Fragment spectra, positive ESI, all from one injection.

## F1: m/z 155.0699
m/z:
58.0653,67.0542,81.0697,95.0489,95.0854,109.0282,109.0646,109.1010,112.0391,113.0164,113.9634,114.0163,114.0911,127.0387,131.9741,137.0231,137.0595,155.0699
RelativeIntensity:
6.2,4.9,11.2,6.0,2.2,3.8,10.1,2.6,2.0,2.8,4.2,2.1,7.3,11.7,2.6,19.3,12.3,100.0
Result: Ion C8H11O3+, likely [M+H]+ of C8H10O3; structure open. Retention 460 s.
Peaks: 155.0699: C8H11O3+ precursor | 137.0595: C8H9O2+ (H2O lost) | 127.0387: C6H7O3+ (C2H4 lost) | 109.0646: C7H9O+ (CH2O2 lost) | 109.0282: C6H5O2+ (C2H6O lost) | 95.0489: C6H7O+ (C2H4O2 lost) | 81.0697: C6H9+ (C2H2O3 lost) | 67.0542: C5H7+ (C3H4O3 lost)

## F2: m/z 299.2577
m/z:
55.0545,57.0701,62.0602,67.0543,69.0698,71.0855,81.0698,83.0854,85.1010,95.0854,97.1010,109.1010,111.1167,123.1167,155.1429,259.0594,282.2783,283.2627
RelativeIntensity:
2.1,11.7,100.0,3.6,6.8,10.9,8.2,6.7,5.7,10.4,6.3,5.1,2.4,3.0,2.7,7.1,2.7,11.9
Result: Composition C18H35O3+; not identified further. This scan alone may not settle the call. Some main peaks are unassigned, so the spectrum may be mixed. Retention 445 s.

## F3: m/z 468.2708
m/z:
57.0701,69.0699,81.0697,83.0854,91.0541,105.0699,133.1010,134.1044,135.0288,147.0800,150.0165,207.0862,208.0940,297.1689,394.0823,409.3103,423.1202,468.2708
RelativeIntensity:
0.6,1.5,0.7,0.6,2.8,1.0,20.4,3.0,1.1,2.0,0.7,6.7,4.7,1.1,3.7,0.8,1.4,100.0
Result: Ion C26H39NNaO5+, likely [M+Na]+ of C26H39NO5; structure open. This scan alone may not settle the call. Retention 461 s.
Peaks: 468.2708: C26H39NNaO5+ precursor | 297.1689: C16H25O5+ | 208.0940: C9H15NNaO3+ | 147.0800: C10H11O+ | 135.0288: C4H7O5+ | 133.1010: C10H13+ | 105.0699: C8H9+ | 91.0541: C7H7+ | 69.0699: C5H9+

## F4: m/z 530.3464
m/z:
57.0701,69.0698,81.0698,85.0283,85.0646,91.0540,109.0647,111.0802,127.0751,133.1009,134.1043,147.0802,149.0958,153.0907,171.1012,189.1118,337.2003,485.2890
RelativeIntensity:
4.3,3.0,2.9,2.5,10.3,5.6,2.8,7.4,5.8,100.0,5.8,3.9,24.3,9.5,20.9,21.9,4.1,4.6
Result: Ion C31H48NO6+, likely [M+NH4]+ of C31H44O6; structure open. Likely class: Benzene and substituted derivatives. Retention 458 s.
Peaks: 485.2890: C29H41O6+ (C2H7N lost) | 337.2003: C19H29O5+ | 189.1118: C9H17O4+ | 171.1012: C9H15O3+ | 153.0907: C9H13O2+ | 149.0958: C10H13O+ | 133.1009: C10H13+ | 127.0751: C7H11O2+ | 111.0802: C7H11O+ | 91.0540: C7H7+ | 85.0646: C5H9O+ | 57.0701: C4H9+

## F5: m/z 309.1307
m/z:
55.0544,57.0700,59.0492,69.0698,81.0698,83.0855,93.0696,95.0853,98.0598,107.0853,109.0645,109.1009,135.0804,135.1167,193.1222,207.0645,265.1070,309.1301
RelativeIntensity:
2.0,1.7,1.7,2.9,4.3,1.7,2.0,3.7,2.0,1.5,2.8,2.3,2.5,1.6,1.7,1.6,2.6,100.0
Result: Tentative composition C14H22NaO6+. Retention 444 s.
Peaks: 309.1301: C14H22NaO6+ precursor | 207.0645: C11H11O4+ | 193.1222: C12H17O2+ | 135.1167: C10H15+ | 135.0804: C9H11O+ | 109.1009: C8H13+ | 109.0645: C7H9O+ | 107.0853: C8H11+ | 95.0853: C7H11+ | 93.0696: C7H9+ | 83.0855: C6H11+ | 81.0698: C6H9+ | 69.0698: C5H9+ | 59.0492: C3H7O+ | 57.0700: C4H9+ | 55.0544: C4H7+

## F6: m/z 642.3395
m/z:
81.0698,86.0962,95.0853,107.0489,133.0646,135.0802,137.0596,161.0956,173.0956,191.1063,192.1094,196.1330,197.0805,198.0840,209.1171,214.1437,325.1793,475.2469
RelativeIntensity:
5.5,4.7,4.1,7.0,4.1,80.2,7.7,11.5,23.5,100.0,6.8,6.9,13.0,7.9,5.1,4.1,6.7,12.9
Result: [M+NH4]+ of C39H44O7; best candidate, uncertain: CC(C)(c1ccc(OCC(O)COc2ccc(C(C)(C)c3ccc(OCC4CO4)cc3)cc2)cc1)c1ccc(OCC2CO2)cc1. Likely class: Benzene and substituted derivatives. Retention 446 s.
Chance of each structure for C39H44O7 [M+NH4]+: CC(C)(c1ccc(OCC(O)COc2ccc(C(C)(C)c3ccc(OCC4CO4)cc3)cc2)cc1)c1ccc(OCC2CO2)cc1 (0.67) | other (0.33)
Peaks: 475.2469: C30H35O5+ | 325.1793: C21H25O3+ | 214.1437: C11H20NO3+ | 209.1171: C12H17O3+ | 197.0805: C10H13O4+ | 196.1330: C11H18NO2+ | 191.1063: C12H15O2+ | 173.0956: C12H13O+ | 161.0956: C11H13O+ | 137.0596: C8H9O2+ | 135.0802: C9H11O+ | 133.0646: C9H9O+ | 107.0489: C7H7O+ | 95.0853: C7H11+ | 81.0698: C6H9+

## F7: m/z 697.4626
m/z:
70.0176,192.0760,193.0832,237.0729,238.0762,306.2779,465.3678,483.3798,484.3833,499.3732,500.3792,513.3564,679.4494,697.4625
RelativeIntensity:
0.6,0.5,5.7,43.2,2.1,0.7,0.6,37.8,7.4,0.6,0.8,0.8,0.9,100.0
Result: Unassigned. Retention 448 s.

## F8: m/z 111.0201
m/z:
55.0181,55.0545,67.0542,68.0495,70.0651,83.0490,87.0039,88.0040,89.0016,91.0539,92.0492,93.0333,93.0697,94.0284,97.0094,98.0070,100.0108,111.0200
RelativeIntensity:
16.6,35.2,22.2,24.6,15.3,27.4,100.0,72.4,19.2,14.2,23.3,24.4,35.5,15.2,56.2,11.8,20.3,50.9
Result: Small ions: 55.0181 C3H3O+. Retention 457 s.

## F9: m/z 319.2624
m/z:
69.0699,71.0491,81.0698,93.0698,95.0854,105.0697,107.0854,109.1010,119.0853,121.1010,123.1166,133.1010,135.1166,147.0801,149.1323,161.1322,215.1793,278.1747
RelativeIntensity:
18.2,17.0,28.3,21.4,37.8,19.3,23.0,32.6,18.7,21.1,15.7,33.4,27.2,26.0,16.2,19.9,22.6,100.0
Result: Ion C21H35O2+, likely [M+H]+ of C21H34O2; structure open. Retention 456 s.
Chance of each structure for C21H34O2 [M+H]+: 3alpha-hydroxy-5alpha-pregnan-20-one, CC(=O)C1CCC2C3CCC4CC(O)CCC4(C)C3CCC12C (0.38) | Methasterone, CC1CC2(C)C(CCC3C2CCC2(C)C3CCC2(C)O)CC1=O (0.05) | other (0.57)
Peaks: 215.1793: C16H23+ | 161.1322: C12H17+ | 149.1323: C11H17+ | 147.0801: C10H11O+ | 135.1166: C10H15+ | 133.1010: C10H13+ | 123.1166: C9H15+ | 121.1010: C9H13+ | 119.0853: C9H11+ | 109.1010: C8H13+ | 107.0854: C8H11+ | 105.0697: C8H9+ | 95.0854: C7H11+ | 93.0698: C7H9+ | 81.0698: C6H9+ | 71.0491: C4H7O+ | 69.0699: C5H9+

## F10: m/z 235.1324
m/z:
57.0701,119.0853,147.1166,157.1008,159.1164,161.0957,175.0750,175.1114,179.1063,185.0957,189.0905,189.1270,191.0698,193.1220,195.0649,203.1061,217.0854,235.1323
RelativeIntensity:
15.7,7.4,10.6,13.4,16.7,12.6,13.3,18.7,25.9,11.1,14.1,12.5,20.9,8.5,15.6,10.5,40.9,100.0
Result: Ion C14H19O3+, likely [M+H]+ of C14H18O3; structure open. Likely class: Pyrans. Retention 453 s.
Chance of each structure for C14H18O3 [M+H]+: Phomenin B, CC=C(C)C=C(C)c1cc(OC)c(C)c(=O)o1 (0.28) | CC=C(C)C=C(C)c1oc(=O)cc(OC)c1C (0.14) | CCC=C(C)C=Cc1cc(OC)c(C)c(=O)o1 (0.04) | other (0.54)
Peaks: 235.1323: C14H19O3+ precursor | 203.1061: C13H15O2+ (CH4O lost) | 193.1220: C12H17O2+ (C2H2O lost) | 191.0698: C11H11O3+ (C3H8 lost) | 189.1270: C13H17O+ (CH2O2 lost) | 189.0905: C12H13O2+ (C2H6O lost) | 185.0957: C13H13O+ (CH6O2 lost) | 179.1063: C11H15O2+ (C3H4O lost) | 175.1114: C12H15O+ (C2H4O2 lost) | 175.0750: C11H11O2+ (C3H8O lost) | 161.0957: C11H13O+ (C3H6O2 lost) | 159.1164: C12H15+ (C2H4O3 lost) | 157.1008: C12H13+ (C2H6O3 lost) | 147.1166: C11H15+ (C3H4O3 lost) | 119.0853: C9H11+ | 57.0701: C4H9+

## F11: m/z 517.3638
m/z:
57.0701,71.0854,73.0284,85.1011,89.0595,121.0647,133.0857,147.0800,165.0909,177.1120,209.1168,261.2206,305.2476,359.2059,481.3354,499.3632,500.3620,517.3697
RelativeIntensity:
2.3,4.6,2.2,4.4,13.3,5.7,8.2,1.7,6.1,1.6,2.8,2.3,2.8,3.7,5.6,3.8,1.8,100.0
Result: Small ions: 165.0909 C10H13O2+, 133.0857 C6H13O3+, 121.0647 C8H9O+, 89.0595 C4H9O2+, 85.1011 C6H13+, 73.0284 C3H5O2+, 71.0854 C5H11+, 57.0701 C4H9+. Candidate ion formulas, none certain: C28H54O6P+ 0.30. Retention 441 s.

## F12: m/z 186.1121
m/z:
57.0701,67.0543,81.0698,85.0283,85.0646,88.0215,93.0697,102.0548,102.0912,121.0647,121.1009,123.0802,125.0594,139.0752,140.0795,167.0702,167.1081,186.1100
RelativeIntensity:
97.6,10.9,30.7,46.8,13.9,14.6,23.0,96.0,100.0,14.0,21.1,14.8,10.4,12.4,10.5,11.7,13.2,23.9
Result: Ion C9H16NO3+, likely [M+H]+ of C9H15NO3; structure open. Retention 449 s.
Chance of each structure for C9H15NO3 [M+H]+: CC(=O)CC(=O)NC(=O)CC(C)C (in silico) (0.07) | 2-methyl-N-(3-oxobutanoyl)butanamide, CCC(C)C(=O)NC(=O)CC(C)=O (0.06) | N-(3-oxobutanoyl)pentanamide, CCCCC(=O)NC(=O)CC(C)=O (0.04) | other (0.83)
Peaks: 186.1100: C9H16NO3+ precursor | 139.0752: C8H11O2+ (CH5NO lost) | 125.0594: C7H9O2+ (C2H7NO lost) | 123.0802: C8H11O+ (CH5NO2 lost) | 121.0647: C8H9O+ (CH7NO2 lost) | 102.0912: C5H12NO+ (C4H4O2 lost) | 102.0548: C4H8NO2+ (C5H8O lost) | 93.0697: C7H9+ (C2H7NO3 lost) | 85.0646: C5H9O+ | 85.0283: C4H5O2+ | 81.0698: C6H9+ | 67.0543: C5H7+ | 57.0701: C4H9+

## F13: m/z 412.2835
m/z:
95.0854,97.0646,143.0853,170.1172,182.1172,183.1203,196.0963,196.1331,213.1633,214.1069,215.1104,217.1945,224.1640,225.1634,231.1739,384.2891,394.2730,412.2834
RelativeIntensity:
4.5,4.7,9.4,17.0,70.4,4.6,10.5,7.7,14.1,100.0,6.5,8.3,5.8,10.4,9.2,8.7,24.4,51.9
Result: Composition C26H38NO3+; not identified further. Likely class: Prenol lipids. Retention 447 s.
Peaks: 412.2834: C26H38NO3+ precursor | 394.2730: C26H36NO2+ (H2O lost) | 384.2891: C25H38NO2+ (CO lost) | 231.1739: C16H23O+ | 225.1634: C17H21+ | 224.1640: C13H22NO2+ | 217.1945: C16H25+ | 213.1633: C16H21+ | 196.1331: C11H18NO2+ | 196.0963: C10H14NO3+ | 182.1172: C10H16NO2+ | 170.1172: C9H16NO2+ | 143.0853: C11H11+ | 97.0646: C6H9O+ | 95.0854: C7H11+

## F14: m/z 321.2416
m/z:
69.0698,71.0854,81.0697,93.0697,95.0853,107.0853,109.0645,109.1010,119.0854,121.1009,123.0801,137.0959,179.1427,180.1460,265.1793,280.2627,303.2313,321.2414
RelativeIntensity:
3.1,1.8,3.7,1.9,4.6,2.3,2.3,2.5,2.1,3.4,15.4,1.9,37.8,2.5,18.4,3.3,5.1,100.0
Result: Tentatively the lipid FA 20:4;O (C20H32O3, [M+H]+). Retention 452 s.
Peaks: 321.2414: C20H33O3+ precursor | 303.2313: C20H31O2+ (H2O lost) | 265.1793: C16H25O3+ (C4H8 lost) | 179.1427: C12H19O+ | 137.0959: C9H13O+ | 123.0801: C8H11O+ | 121.1009: C9H13+ | 119.0854: C9H11+ | 109.1010: C8H13+ | 109.0645: C7H9O+ | 107.0853: C8H11+ | 95.0853: C7H11+ | 93.0697: C7H9+ | 81.0697: C6H9+ | 71.0854: C5H11+ | 69.0698: C5H9+

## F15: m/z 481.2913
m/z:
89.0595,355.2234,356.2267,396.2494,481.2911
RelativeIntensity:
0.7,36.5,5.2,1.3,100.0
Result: Ion C28H42NaO5+, likely [M+Na]+ of C28H42O5; structure open. Likely class: Prenol lipids. Retention 454 s.
Chance of each structure for C28H42O5 [M+Na]+: Chaxine B, CC(C)C(C)C=CC(C)C1CCC2C(=CC(=O)OC3(C)CCC(O)CC3=O)C(=O)CCC21C (0.30) | CC(C)C(C)C=CC(C)C1CCC2C(=CC(=O)OC3CCC(C)(O)C(=O)C3)C(=O)CCC21C (0.05) | other (0.65)
Peaks: 481.2911: C28H42NaO5+ precursor | 355.2234: C21H32NaO3+

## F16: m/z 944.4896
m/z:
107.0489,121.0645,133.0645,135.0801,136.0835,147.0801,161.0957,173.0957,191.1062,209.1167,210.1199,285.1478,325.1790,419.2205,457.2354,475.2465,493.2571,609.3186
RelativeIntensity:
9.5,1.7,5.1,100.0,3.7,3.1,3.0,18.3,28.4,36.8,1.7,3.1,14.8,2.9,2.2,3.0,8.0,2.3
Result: Ion C57H70NO11+, likely [M+NH4]+ of C57H66O11; structure open. Retention 460 s.
Chance of each structure for C57H66O11 [M+NH4]+: CC(C)(c1ccc(OCC(O)CO)cc1)c1ccc(OCC(O)COc2ccc(C(C)(C)c3ccc(OCC(O)COc4ccc(C(C)(C)c5ccc(OCC6CO6)cc5)cc4)cc3)cc2)cc1 (in silico) (0.16) | other (0.84)
Peaks: 493.2571: C30H37O6+ | 325.1790: C21H25O3+ | 209.1167: C12H17O3+ | 191.1062: C12H15O2+ | 173.0957: C12H13O+ | 135.0801: C9H11O+ | 133.0645: C9H9O+ | 107.0489: C7H7O+

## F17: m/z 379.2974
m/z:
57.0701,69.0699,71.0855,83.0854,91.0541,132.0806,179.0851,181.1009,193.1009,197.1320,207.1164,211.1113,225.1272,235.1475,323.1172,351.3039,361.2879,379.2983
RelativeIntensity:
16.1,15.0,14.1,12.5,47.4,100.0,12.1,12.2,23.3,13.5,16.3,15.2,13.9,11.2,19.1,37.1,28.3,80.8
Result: Tentative composition C27H39O+. This scan alone may not settle the call. Retention 442 s.
Peaks: 379.2983: C27H39O+ precursor | 361.2879: C27H37+ (H2O lost) | 351.3039: C26H39+ (CO lost) | 235.1475: C18H19+ | 225.1272: C16H17O+ | 211.1113: C15H15O+ | 207.1164: C16H15+ | 197.1320: C15H17+ | 193.1009: C15H13+ | 181.1009: C14H13+ | 179.0851: C14H11+ | 91.0541: C7H7+ | 83.0854: C6H11+ | 71.0855: C5H11+ | 69.0699: C5H9+ | 57.0701: C4H9+

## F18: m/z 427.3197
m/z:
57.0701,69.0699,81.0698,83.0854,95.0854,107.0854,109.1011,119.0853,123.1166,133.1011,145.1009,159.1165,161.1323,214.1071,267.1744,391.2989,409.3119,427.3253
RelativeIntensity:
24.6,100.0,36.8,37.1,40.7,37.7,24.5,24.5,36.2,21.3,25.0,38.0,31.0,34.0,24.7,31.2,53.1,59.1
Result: Precursor loses 2 H2O to 391.2989. Small ions: 161.1323 C12H17+, 159.1165 C12H15+, 145.1009 C11H13+, 133.1011 C10H13+, 123.1166 C9H15+, 119.0853 C9H11+, 109.1011 C8H13+, 107.0854 C8H11+, 95.0854 C7H11+, 83.0854 C6H11+, 81.0698 C6H9+, 69.0699 C5H9+, 57.0701 C4H9+. Retention 456 s.

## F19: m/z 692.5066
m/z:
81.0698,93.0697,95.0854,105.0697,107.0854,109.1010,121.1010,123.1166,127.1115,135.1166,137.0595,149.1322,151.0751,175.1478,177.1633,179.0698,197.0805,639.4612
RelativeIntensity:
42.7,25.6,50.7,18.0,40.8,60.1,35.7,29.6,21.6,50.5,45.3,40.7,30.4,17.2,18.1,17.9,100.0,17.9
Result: Small ions: 149.1322 C11H17+, 135.1166 C10H15+, 127.1115 C8H15O+, 123.1166 C9H15+, 121.1010 C9H13+, 109.1010 C8H13+, 107.0854 C8H11+, 105.0697 C8H9+, 95.0854 C7H11+, 93.0697 C7H9+, 81.0698 C6H9+. Candidate ion formulas, none certain: C40H70NO8+ 0.50. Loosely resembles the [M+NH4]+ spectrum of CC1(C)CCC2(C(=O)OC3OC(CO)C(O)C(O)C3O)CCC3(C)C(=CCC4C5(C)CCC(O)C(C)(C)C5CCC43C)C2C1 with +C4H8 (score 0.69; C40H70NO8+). Retention 448 s.

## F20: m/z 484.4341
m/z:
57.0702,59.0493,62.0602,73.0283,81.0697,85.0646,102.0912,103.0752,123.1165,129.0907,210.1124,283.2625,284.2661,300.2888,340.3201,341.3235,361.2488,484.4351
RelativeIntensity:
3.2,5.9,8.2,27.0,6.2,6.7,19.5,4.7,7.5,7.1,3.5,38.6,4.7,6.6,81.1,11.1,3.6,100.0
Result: Tentative composition C29H58NO4+. Retention 442 s.
Peaks: 484.4351: C29H58NO4+ precursor | 340.3201: C21H42NO2+ | 300.2888: C18H38NO2+ | 283.2625: C18H35O2+ | 129.0907: C7H13O2+ | 123.1165: C9H15+ | 103.0752: C5H11O2+ | 102.0912: C5H12NO+ | 85.0646: C5H9O+ | 81.0697: C6H9+ | 73.0283: C3H5O2+ | 62.0602: C2H8NO+ | 59.0493: C3H7O+ | 57.0702: C4H9+

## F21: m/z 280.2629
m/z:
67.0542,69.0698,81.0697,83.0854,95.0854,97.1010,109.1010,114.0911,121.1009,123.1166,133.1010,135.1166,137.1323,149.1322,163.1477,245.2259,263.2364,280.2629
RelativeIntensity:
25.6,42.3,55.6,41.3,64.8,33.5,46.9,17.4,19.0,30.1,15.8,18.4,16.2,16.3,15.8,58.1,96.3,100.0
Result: Tentatively the lipid FA 18:2 amide (C18H33NO, [M+H]+). Retention 458 s.
Peaks: 280.2629: C18H34NO+ precursor | 263.2364: C18H31O+ (NH3 lost) | 245.2259: C18H29+ (H2O + NH3 lost) | 163.1477: C12H19+ | 149.1322: C11H17+ | 137.1323: C10H17+ | 135.1166: C10H15+ | 133.1010: C10H13+ | 123.1166: C9H15+ | 121.1009: C9H13+ | 114.0911: C6H12NO+ | 109.1010: C8H13+ | 97.1010: C7H13+ | 95.0854: C7H11+ | 83.0854: C6H11+ | 81.0697: C6H9+ | 69.0698: C5H9+ | 67.0542: C5H7+

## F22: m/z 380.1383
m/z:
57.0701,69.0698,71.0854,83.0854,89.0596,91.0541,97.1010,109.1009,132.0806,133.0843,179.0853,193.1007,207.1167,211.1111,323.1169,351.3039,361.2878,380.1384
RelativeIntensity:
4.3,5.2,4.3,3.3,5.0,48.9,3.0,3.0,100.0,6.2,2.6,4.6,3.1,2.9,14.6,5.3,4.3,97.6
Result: [M+H]+ of C24H17N3O2; best candidate, uncertain: Benzomalvin B, CN1C(=O)c2ccccc2-n2c(nc3ccccc3c2=O)C1=Cc1ccccc1. Likely class: Pyrimidodiazepines. Retention 444 s.
Chance of each structure for C24H17N3O2 [M+H]+: Benzomalvin B, CN1C(=O)c2ccccc2-n2c(nc3ccccc3c2=O)C1=Cc1ccccc1 (0.70) | other (0.30)
Peaks: 380.1384: C24H18N3O2+ precursor | 323.1169: C22H15N2O+ (C2H3NO lost) | 193.1007: C15H13+ | 132.0806: C9H10N+ | 91.0541: C7H7+

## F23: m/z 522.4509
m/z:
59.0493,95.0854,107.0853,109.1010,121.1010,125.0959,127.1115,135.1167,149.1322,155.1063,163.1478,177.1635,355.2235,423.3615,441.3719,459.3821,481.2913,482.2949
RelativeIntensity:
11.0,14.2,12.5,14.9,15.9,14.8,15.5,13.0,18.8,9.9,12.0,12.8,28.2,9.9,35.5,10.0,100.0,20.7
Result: Ion C32H60NO4+, likely [M+NH4]+ of C32H56O4; structure open. This scan alone may not settle the call. Retention 454 s.
Peaks: 459.3821: C30H51O3+ (C2H9NO lost) | 441.3719: C30H49O2+ (C2H11NO2 lost) | 423.3615: C30H47O+ (C2H13NO3 lost) | 177.1635: C13H21+ | 163.1478: C12H19+ | 155.1063: C9H15O2+ | 149.1322: C11H17+ | 135.1167: C10H15+ | 127.1115: C8H15O+ | 125.0959: C8H13O+ | 121.1010: C9H13+ | 109.1010: C8H13+ | 107.0853: C8H11+ | 95.0854: C7H11+ | 59.0493: C3H7O+

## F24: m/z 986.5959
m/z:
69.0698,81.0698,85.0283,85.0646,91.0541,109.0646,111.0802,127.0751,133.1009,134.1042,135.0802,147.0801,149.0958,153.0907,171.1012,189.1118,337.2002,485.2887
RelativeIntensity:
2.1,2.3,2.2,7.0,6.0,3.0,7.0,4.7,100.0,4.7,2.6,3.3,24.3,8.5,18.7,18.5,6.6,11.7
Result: [2M+NH4]+ of C29H40O6, probably CCCc1ccc(C2OC(C(O)CO)C3OC(c4ccc(CCC)cc4)OC(CCC)C3O2)cc1. Likely class: Benzene and substituted derivatives. Another ion of the same compound would help confirm this. Retention 459 s.
Peaks: 485.2887: C29H41O6+ | 337.2002: C19H29O5+ | 189.1118: C9H17O4+ | 171.1012: C9H15O3+ | 153.0907: C9H13O2+ | 149.0958: C10H13O+ | 133.1009: C10H13+ | 127.0751: C7H11O2+ | 111.0802: C7H11O+ | 91.0541: C7H7+ benzyl/tropylium | 85.0646: C5H9O+

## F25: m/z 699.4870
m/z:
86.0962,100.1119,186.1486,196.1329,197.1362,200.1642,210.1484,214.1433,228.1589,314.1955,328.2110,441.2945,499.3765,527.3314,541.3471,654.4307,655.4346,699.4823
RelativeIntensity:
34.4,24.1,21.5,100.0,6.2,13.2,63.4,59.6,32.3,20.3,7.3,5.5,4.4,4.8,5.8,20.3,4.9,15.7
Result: Tentative composition C36H67N4O9+. Retention 458 s.
Peaks: 699.4823: C36H67N4O9+ precursor | 654.4307: C34H60N3O9+ (C2H7N lost) | 541.3471: C28H49N2O8+ | 527.3314: C27H47N2O8+ | 441.2945: C23H41N2O6+ | 328.2110: C17H30NO5+ | 314.1955: C16H28NO5+ | 228.1589: C12H22NO3+ | 214.1433: C11H20NO3+ | 210.1484: C12H20NO2+ | 200.1642: C11H22NO2+ | 196.1329: C11H18NO2+ | 186.1486: C10H20NO2+ | 100.1119: C6H14N+ | 86.0962: C5H12N+

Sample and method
Sample origin: Alternaria
Acquired on: Q Exactive
Preparation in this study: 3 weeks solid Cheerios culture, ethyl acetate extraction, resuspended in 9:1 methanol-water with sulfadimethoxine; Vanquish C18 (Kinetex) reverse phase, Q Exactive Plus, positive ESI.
Extract: ethyl acetate
Time: 3 weeks
Material: fungal culture extract
Method: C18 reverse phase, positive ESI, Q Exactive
Study: Chemical and Genetic Fungal Diversity
MassIVE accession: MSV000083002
